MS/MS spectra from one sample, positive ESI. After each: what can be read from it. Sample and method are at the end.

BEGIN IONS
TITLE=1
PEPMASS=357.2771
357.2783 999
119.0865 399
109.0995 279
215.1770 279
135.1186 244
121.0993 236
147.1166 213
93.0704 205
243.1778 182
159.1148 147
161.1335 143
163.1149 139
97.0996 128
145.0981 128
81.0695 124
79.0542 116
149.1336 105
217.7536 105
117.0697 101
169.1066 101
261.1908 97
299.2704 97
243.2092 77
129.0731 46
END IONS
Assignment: The ion is C24H37O2+. A better scan would help confirm this. Eluted at 9.4 min.

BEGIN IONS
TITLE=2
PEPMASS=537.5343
282.2790 999 C18H36NO+
537.5355 306 C34H69N2O2+ (precursor)
299.3053 230 C18H39N2O+
281.2925 204
283.2838 139
121.1001 124 C9H13+
119.0858 93 C9H11+
107.0838 82
133.1022 71
161.1355 71
123.1173 69 C9H15+
105.0694 61 C8H9+
95.0848 61 C7H11+
157.1027 61
159.1171 59 C12H15+
443.3654 56
189.1623 56 C14H21+
284.2890 55
129.0716 54
143.0840 53
81.0707 52 C6H9+
177.1612 52
300.3056 49
173.1293 47 C8H17N2O2+
187.1478 46 C14H19+
137.1319 44 C10H17+
149.1284 44 C6H17N2O2+
185.1361 43
END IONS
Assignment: Tentatively N-[2-(hexadecanoylamino)ethyl]hexadecanamide, CCCCCCCCCCCCCCCC(=O)NCCNC(=O)CCCCCCCCCCCCCCC or a related isomer (C34H68N2O2, [M+H]+). Class: Fatty Acyls. A better scan would help confirm this. Eluted at 9.3 min.
Possible structures for C34H68N2O2 [M+H]+ (probability): N-[2-(hexadecanoylamino)ethyl]hexadecanamide, CCCCCCCCCCCCCCCC(=O)NCCNC(=O)CCCCCCCCCCCCCCC 0.62; not listed 0.38

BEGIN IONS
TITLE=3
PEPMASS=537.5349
282.2789 999 C18H36NO+
299.3057 654 C18H39N2O+
537.5361 368 C34H69N2O2+ (precursor)
281.2950 355 C18H37N2+
283.2808 161
300.3053 102
284.2840 47
254.2449 46
95.0835 30
519.5210 28
327.3422 26
143.0846 25
159.1156 23
119.0879 23
183.1140 23
203.1817 23
255.2097 21
271.2766 21
END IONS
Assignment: Tentatively N-[2-(hexadecanoylamino)ethyl]hexadecanamide, CCCCCCCCCCCCCCCC(=O)NCCNC(=O)CCCCCCCCCCCCCCC or a related isomer (C34H68N2O2, [M+H]+). Class: Fatty Acyls. Eluted at 9.4 min.
Possible structures for C34H68N2O2 [M+H]+ (probability): N-[2-(hexadecanoylamino)ethyl]hexadecanamide, CCCCCCCCCCCCCCCC(=O)NCCNC(=O)CCCCCCCCCCCCCCC 0.65; not listed 0.35

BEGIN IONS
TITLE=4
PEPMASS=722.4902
663.4526 999 C42H64O4P+ loss of C2H5NO
495.2647 826 C30H40O4P+
664.4557 461
327.0794 383
439.2024 365 C26H32O4P+
607.3907 313 C38H56O4P+
496.2695 260
685.4374 245
551.3251 213 C34H48O4P+
383.1404 185
251.0453 185 C12H12O4P+
440.2026 121
608.3924 118
552.3314 100
665.4650 98 C42H66O4P+ loss of C2H3NO
384.1415 81
328.0785 73
686.4382 58
497.2729 50
363.1720 40
147.1165 29
109.0996 26
553.3419 25
307.2642 25
153.0673 23
718.5604 23
307.1148 22
END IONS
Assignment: Ion formula probably C44H69NO5P+. Eluted at 9.2 min.

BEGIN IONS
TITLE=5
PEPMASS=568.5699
550.5546 999 C36H72NO2+ loss of H2O
568.5668 524 C36H74NO3+ (precursor)
551.5544 417
284.2943 412 C18H38NO+
265.2509 372 C18H33O+
302.3042 163 C18H40NO2+
285.2990 159
247.2429 140 C18H31+
109.1011 130 C8H13+
566.5660 121
282.2772 102 C18H36NO+
143.1086 96
303.3091 86
532.5355 85
266.2843 83 C18H36N+
135.1175 78 C10H15+
83.0825 78
181.1586 70 C12H21O+
267.2881 68
169.0997 64
310.3245 62
566.4846 59
241.1620 57
95.0867 55
243.2062 54
530.4954 53
177.1104 52
283.2595 52
END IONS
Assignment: Ion formula probably C36H74NO3+. A better scan would help confirm this. Eluted at 9.9 min.

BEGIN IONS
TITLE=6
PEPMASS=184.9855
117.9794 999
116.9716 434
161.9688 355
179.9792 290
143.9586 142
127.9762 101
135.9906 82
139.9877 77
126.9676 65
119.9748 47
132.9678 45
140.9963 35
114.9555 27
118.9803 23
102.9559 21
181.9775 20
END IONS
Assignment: Reads as inorganic or metal-containing ion. Eluted at 10.2 min.

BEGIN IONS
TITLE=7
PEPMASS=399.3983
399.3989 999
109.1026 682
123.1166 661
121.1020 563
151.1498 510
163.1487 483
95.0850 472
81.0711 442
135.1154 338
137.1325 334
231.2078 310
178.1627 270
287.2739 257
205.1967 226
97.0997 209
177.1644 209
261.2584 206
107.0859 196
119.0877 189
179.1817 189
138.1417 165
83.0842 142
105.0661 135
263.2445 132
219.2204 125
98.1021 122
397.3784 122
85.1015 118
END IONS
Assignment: The ion is C29H51+. A better scan would help confirm this. Eluted at 10.0 min.

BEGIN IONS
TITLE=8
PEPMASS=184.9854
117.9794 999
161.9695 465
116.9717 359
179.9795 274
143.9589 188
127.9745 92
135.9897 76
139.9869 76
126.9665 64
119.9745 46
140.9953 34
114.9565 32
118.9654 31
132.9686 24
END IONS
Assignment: Reads as inorganic or metal-containing ion. Eluted at 10.2 min.

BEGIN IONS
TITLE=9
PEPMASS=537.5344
282.2786 999 C18H36NO+
537.5363 523 C34H69N2O2+ (precursor)
299.3067 515 C18H39N2O+
281.2943 301 C18H37N2+
283.2826 196
300.3089 79
203.1782 43 C15H23+
123.1152 38
121.1015 37
271.2713 32
254.2457 26
199.1509 24
93.0719 23
519.5227 23
210.1366 22
171.1192 21
105.0667 21
345.2632 21
END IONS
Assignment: Tentatively N-[2-(hexadecanoylamino)ethyl]hexadecanamide, CCCCCCCCCCCCCCCC(=O)NCCNC(=O)CCCCCCCCCCCCCCC or a related isomer (C34H68N2O2, [M+H]+). Class: Fatty Acyls. Eluted at 9.4 min.
Possible structures for C34H68N2O2 [M+H]+ (probability): N-[2-(hexadecanoylamino)ethyl]hexadecanamide, CCCCCCCCCCCCCCCC(=O)NCCNC(=O)CCCCCCCCCCCCCCC 0.66; not listed 0.34

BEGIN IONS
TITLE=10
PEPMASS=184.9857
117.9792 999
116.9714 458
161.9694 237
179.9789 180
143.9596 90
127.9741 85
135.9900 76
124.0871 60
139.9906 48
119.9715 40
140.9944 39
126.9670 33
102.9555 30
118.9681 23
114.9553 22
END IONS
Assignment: Reads as inorganic or metal-containing ion. Eluted at 10.2 min.

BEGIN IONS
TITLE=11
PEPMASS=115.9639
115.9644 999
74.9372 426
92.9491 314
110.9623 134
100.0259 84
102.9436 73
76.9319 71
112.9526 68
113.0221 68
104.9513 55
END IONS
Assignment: Reads as inorganic or metal-containing ion. Eluted at 10.2 min.

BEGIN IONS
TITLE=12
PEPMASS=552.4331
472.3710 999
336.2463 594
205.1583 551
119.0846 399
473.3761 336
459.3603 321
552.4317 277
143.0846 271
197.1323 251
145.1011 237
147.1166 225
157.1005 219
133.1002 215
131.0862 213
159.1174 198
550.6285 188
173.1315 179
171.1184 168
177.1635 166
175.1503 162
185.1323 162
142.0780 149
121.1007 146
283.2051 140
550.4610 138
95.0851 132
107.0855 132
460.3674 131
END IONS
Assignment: Fragments with one fitting formula: 159.1174 C12H15+, 157.1005 C12H13+, 147.1166 C11H15+, 145.1011 C11H13+, 143.0846 C11H11+, 133.1002 C10H13+, 131.0862 C10H11+, 121.1007 C9H13+, 119.0846 C9H11+, 107.0855 C8H11+, 95.0851 C7H11+. Eluted at 10.0 min.

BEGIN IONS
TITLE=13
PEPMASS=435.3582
98.9840 999 H4O4P+
116.9948 85
308.2312 38
310.2396 31
297.2419 30
282.2243 28
165.1670 24
215.1548 22
176.1404 21
189.1513 21
END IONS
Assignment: Tentatively Tris(2-ethylhexyl)phosphate, CCCCC(CC)COP(=O)(OCC(CC)CCCC)OCC(CC)CCCC or a related isomer (C24H51O4P, [M+H]+). Class: Organic phosphoric acids and derivatives. Eluted at 9.9 min.
Possible structures for C24H51O4P [M+H]+ (probability): Tris(2-ethylhexyl)phosphate, CCCCC(CC)COP(=O)(OCC(CC)CCCC)OCC(CC)CCCC 0.43; didodecyl hydrogen phosphate, CCCCCCCCCCCCOP(=O)(O)OCCCCCCCCCCCC 0.05; trioctyl phosphate, CCCCCCCCOP(=O)(OCCCCCCCC)OCCCCCCCC 0.04; not listed 0.48

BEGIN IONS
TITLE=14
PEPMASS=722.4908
663.4533 999 C42H64O4P+ loss of C2H5NO
664.4564 486
495.2659 438 C30H40O4P+
439.2030 286 C26H32O4P+
607.3899 261 C38H56O4P+
327.0776 222 C18H16O4P+
383.1395 145 C22H24O4P+
496.2682 128
551.3286 114 C34H48O4P+
608.3934 92
685.4327 87
665.4592 79
251.0471 68
440.2090 60
328.0826 37
384.1476 37
552.3306 33
147.1172 22
497.2729 22
307.1085 21
END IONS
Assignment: Ion formula probably C44H69NO5P+. Eluted at 9.3 min.

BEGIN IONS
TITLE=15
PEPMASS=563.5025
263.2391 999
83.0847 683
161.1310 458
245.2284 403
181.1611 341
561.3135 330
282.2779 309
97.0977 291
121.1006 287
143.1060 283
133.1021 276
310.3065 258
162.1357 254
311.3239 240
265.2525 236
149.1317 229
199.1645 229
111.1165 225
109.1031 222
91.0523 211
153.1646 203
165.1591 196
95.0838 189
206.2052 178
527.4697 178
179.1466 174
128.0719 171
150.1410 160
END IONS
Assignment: Ion formula probably C36H67O4+. Eluted at 9.3 min.

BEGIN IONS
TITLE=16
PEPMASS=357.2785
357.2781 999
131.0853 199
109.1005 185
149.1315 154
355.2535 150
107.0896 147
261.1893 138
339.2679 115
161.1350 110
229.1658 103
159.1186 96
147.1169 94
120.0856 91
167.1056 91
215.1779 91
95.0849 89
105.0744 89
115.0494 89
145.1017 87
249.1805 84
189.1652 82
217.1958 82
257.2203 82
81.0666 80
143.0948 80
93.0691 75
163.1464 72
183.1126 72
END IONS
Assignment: The ion is C24H37O2+. Eluted at 9.9 min.

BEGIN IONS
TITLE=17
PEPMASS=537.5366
282.2798 999 C18H36NO+
537.5334 674 C34H69N2O2+ (precursor)
299.3056 538 C18H39N2O+
281.2955 429 C18H37N2+
283.2829 196
300.3070 145
171.1182 45
105.0676 35
123.1159 33
282.2324 26
120.0878 25
166.0876 25
213.8968 22
109.1015 22
327.3419 22
444.3615 21
183.1218 20
187.1221 20
END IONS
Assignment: Tentatively N-[2-(hexadecanoylamino)ethyl]hexadecanamide, CCCCCCCCCCCCCCCC(=O)NCCNC(=O)CCCCCCCCCCCCCCC or a related isomer (C34H68N2O2, [M+H]+). Class: Fatty Acyls. Eluted at 9.4 min.
Possible structures for C34H68N2O2 [M+H]+ (probability): N-[2-(hexadecanoylamino)ethyl]hexadecanamide, CCCCCCCCCCCCCCCC(=O)NCCNC(=O)CCCCCCCCCCCCCCC 0.65; not listed 0.35

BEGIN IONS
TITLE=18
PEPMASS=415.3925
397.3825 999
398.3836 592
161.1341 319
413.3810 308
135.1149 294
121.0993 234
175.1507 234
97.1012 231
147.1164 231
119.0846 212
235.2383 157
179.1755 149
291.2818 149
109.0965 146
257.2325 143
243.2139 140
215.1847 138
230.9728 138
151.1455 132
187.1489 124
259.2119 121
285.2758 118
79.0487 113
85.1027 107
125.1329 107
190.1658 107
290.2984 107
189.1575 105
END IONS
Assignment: The ion is C29H51O+. Much of the strong signal is not assigned to this ion. Eluted at 9.4 min.

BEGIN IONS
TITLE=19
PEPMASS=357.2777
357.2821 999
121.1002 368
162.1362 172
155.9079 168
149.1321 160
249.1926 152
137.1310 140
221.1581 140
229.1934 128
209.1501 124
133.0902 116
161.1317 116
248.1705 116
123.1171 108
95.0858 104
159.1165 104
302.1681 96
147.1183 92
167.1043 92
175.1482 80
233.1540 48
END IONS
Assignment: Fragments with one fitting formula: 161.1317 C12H17+, 159.1165 C12H15+, 149.1321 C11H17+, 123.1171 C9H15+, 95.0858 C7H11+. Eluted at 9.9 min.

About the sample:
Organism or sample type: Homo sapiens
Instrument: maXis
Study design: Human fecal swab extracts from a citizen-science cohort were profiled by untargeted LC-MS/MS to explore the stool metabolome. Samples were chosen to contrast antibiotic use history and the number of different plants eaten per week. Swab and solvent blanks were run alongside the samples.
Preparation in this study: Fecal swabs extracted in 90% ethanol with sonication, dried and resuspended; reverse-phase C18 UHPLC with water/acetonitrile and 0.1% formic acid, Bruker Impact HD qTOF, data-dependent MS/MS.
Material: feces (swab extract)
Extract: 90% ethanol
Dataset: AMG 500 09202016
Keywords: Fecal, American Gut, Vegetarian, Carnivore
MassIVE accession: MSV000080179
